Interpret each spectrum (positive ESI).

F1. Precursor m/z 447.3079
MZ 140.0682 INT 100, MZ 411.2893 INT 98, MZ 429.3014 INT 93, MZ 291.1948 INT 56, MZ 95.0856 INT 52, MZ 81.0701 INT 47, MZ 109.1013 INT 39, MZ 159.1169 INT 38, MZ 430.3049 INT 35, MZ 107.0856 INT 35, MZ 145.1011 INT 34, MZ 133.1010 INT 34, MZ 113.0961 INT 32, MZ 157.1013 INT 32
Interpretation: Composition C27H43O5+; not identified further. Retention time: 211 s.

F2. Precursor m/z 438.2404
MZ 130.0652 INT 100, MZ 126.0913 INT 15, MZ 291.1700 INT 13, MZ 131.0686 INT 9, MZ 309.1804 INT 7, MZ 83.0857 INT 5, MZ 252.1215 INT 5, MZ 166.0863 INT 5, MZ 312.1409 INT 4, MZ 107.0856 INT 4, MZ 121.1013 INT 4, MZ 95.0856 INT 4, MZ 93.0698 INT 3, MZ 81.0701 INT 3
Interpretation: Likely formula C25H31N3O4 ([M+H]+, ion C25H32N3O4+). Retention time: 218 s.

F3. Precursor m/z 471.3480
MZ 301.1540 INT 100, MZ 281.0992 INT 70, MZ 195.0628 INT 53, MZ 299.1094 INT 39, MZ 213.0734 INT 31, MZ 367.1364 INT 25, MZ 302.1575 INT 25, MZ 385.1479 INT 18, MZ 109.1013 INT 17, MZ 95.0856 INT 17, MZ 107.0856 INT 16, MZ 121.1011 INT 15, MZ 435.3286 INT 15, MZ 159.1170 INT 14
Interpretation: Ion formula probably C30H47O4+. Much of the strong signal is not assigned to this ion. Retention time: 219 s.

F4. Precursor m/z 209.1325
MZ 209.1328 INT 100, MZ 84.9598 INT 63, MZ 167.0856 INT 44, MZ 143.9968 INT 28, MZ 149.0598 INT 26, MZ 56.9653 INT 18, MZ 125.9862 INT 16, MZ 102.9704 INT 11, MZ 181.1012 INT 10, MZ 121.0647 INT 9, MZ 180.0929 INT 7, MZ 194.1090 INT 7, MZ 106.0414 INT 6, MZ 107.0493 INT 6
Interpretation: Ion formula probably C16H17+. May be an in-source fragment. Much of the strong signal is not assigned to this ion. Retention time: 212 s.

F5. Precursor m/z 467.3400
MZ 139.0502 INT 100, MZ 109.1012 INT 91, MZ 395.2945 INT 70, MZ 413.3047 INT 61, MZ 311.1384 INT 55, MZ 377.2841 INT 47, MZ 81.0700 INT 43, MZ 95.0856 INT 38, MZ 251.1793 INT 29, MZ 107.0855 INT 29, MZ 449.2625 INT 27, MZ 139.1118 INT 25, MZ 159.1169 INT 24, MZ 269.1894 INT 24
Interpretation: Ion formula probably C27H47O6+. Retention time: 215 s.

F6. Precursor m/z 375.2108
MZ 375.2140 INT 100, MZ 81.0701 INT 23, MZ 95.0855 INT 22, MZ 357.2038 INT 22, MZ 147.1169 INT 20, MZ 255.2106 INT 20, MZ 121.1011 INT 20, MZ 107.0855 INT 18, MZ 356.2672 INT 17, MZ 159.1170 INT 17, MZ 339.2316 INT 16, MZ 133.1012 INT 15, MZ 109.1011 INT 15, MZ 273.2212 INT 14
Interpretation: Ion formula probably C20H32NaO5+. A better scan would help confirm this. Retention time: 217 s.
Ranked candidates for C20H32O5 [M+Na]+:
  PGI2, CCCCCC(O)C=CC1C(O)CC2OC(=CCCCC(=O)O)CC21 (0.26)
  Thromboxane A2, CCCCCC(O)C=CC1OC2CC(O2)C1CC=CCCCC(=O)O (0.06)
  not listed (0.68)

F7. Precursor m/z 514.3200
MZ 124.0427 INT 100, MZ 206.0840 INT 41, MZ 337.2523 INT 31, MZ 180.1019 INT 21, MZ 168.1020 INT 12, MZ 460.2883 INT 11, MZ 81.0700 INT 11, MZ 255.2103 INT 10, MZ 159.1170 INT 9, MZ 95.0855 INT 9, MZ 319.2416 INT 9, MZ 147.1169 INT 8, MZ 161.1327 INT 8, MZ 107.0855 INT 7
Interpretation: [M+H]+ of C27H47NO6S; a weak lead is CC(CCC(=O)NCCS(C)(=O)=O)C1CCC2C3C(O)CC4CC(O)CCC4(C)C3CC(O)C12C or something close to it. Likely class: Steroids and steroid derivatives. Retention time: 213 s.
Ranked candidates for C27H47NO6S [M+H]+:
  CC(CCC(=O)NCCS(C)(=O)=O)C1CCC2C3C(O)CC4CC(O)CCC4(C)C3CC(O)C12C (0.25)
  CC(CCC(=O)NCCS(C)(=O)=O)C1CCC2C3C(O)C(O)C4CC(O)CCC4(C)C3CCC12C (in silico) (0.06)
  not listed (0.69)

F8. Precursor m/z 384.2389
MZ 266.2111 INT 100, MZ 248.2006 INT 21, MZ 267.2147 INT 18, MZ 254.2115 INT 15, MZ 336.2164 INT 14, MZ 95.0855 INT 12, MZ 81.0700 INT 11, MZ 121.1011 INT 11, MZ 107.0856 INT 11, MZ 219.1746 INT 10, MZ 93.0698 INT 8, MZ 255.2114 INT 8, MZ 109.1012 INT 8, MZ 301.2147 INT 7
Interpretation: Ion formula probably C20H34NO6+. Retention time: 217 s.

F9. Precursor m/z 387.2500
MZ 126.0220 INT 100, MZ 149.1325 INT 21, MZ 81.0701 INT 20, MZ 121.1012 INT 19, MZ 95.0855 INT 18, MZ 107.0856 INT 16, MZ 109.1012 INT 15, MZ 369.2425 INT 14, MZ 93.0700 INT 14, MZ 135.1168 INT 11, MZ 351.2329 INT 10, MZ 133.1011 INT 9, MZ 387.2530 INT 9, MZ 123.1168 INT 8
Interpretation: Composition C24H35O4+; not identified further. Likely class: Steroids and steroid derivatives. Retention time: 218 s.

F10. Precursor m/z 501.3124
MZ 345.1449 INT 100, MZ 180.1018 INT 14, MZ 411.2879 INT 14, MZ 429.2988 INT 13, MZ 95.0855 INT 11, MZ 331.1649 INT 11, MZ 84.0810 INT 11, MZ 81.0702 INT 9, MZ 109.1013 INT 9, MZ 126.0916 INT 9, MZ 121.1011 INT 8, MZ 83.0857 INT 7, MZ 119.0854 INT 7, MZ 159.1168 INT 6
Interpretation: By mass alone: 159.1168 C12H15+, 119.0854 C9H11+, 109.1013 C8H13+, 95.0855 C7H11+, 84.0810 C5H10N+, 83.0857 C6H11+, 81.0702 C6H9+. Retention time: 219 s.

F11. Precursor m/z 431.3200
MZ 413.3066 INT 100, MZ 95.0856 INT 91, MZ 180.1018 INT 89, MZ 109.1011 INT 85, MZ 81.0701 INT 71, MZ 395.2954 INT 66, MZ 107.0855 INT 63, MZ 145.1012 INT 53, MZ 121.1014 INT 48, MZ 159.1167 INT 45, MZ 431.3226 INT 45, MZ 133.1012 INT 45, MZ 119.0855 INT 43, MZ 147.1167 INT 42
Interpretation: By mass alone: 159.1167 C12H15+, 145.1012 C11H13+, 133.1012 C10H13+, 119.0855 C9H11+, 109.1011 C8H13+, 107.0855 C8H11+, 95.0856 C7H11+, 81.0701 C6H9+. Retention time: 216 s.

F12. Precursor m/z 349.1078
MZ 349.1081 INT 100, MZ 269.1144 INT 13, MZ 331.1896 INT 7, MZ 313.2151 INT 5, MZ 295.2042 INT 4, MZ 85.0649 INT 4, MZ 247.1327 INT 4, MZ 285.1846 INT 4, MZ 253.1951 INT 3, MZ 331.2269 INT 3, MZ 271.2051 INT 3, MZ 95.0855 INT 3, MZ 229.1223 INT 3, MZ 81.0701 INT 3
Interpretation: Likely formula C16H22O5S ([M+Na]+, ion C16H22NaO5S+). Retention time: 213 s.

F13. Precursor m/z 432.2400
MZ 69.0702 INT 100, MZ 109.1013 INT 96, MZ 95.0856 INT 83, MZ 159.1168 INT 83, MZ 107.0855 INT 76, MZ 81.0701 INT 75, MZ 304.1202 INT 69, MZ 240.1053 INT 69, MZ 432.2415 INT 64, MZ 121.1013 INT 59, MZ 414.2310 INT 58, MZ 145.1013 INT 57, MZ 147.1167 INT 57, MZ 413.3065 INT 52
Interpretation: Ion formula probably C21H38NO6S+. Retention time: 212 s.

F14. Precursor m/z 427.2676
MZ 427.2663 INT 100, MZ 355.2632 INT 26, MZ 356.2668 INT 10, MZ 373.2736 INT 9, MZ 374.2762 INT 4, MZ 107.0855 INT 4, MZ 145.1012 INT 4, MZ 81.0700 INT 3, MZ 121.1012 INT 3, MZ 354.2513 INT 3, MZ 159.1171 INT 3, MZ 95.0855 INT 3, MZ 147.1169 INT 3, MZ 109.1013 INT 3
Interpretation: Composition C21H40NaO7+; not identified further. This ion alone may not settle the call. Retention time: 220 s.

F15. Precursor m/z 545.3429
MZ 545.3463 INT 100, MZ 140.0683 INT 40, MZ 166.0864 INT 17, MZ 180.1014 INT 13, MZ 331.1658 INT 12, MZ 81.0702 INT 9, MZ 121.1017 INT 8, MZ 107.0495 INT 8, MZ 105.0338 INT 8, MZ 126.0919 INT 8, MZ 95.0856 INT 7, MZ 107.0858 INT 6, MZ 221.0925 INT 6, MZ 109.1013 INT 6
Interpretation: By mass alone: 126.0919 C7H12NO+, 109.1013 C8H13+, 107.0858 C8H11+, 95.0856 C7H11+, 81.0702 C6H9+. Retention time: 214 s.

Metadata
Species: Rattus norvegicus
Acquired on: Q Exactive
Preparation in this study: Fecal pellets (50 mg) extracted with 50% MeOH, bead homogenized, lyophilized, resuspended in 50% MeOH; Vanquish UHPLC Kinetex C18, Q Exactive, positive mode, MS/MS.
This injection: material: feces
Study: ONR RatStudy
Repository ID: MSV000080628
